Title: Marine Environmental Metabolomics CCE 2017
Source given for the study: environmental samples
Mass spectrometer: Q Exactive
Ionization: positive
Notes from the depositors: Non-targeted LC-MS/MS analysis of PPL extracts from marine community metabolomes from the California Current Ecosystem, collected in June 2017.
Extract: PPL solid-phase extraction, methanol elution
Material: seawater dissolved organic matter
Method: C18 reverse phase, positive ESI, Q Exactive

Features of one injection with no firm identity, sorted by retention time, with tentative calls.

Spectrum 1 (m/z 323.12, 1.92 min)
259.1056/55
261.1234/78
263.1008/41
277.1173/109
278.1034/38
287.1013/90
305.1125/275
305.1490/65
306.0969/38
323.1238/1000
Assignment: No annotation.

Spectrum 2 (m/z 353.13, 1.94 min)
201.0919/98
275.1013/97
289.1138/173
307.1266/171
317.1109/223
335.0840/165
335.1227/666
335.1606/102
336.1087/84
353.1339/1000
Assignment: Probably not a sample metabolite as such: calcium adduct ion, CaC11H27N3O5S+. (p = 0.66)

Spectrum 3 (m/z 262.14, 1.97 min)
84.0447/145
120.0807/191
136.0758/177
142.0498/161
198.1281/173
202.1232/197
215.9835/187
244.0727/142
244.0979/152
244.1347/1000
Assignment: Low-mass fragments fit 142.0498 C6H8NO3+, 136.0758 C8H10NO+, 120.0807 C8H10N+, 84.0447 C4H6NO+. Possible markers: 136.0758 (tyrosine immonium), 120.0807 (phenylalanine immonium).

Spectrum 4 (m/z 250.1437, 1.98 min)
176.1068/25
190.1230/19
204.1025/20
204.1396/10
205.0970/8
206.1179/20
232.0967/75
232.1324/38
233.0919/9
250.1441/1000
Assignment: Not annotated.

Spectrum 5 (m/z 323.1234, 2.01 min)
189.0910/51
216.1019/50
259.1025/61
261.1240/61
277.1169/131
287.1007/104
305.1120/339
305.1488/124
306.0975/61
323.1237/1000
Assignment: No confident match or formula.

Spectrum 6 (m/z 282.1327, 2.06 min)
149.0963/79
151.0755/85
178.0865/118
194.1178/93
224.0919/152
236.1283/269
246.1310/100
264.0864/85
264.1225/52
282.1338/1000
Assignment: Low-mass fragments fit 149.0963 C10H13O+.

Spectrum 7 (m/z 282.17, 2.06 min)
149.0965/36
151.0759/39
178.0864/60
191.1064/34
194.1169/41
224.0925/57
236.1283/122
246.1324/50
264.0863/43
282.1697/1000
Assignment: Low-mass fragments fit 151.0759 C9H11O2+, 149.0965 C10H13O+.

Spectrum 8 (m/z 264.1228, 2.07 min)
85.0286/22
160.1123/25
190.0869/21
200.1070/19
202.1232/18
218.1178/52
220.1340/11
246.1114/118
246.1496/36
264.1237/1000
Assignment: Low-mass fragments fit 160.1123 C11H14N+, 85.0286 C4H5O2+.

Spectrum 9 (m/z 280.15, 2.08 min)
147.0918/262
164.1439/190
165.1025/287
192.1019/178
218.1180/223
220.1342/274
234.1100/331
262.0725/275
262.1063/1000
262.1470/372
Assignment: Low-mass fragments fit 165.1025 C9H13N2O+, 164.1439 C11H18N+.

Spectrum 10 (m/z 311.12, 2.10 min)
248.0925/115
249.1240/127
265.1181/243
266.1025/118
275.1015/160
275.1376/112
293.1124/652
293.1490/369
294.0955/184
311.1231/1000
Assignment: Not annotated.

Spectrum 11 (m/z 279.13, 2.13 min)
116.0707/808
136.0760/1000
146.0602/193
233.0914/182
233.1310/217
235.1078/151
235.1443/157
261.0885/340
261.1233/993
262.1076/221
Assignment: Low-mass fragments fit 136.0760 C8H10NO+, 116.0707 C5H10NO2+. Possible markers: 136.0760 (tyrosine immonium).

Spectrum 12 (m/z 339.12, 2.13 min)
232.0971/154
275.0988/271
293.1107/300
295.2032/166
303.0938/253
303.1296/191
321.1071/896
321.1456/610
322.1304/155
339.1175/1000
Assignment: Unknown.

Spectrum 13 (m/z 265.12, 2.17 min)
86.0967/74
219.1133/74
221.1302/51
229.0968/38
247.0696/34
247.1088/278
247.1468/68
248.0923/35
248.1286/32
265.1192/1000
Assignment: Low-mass fragments fit 86.0967 C5H12N+. Possible markers: 86.0967 (leucine or isoleucine immonium).

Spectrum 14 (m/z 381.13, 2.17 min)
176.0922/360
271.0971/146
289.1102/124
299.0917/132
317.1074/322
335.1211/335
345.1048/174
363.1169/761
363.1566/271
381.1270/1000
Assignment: Unknown.

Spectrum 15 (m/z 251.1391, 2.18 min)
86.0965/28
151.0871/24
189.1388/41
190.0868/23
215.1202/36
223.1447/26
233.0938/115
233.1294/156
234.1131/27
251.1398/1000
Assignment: Low-mass fragments fit 151.0871 C8H11N2O+, 86.0965 C5H12N+. Possible markers: 86.0965 (leucine or isoleucine immonium).
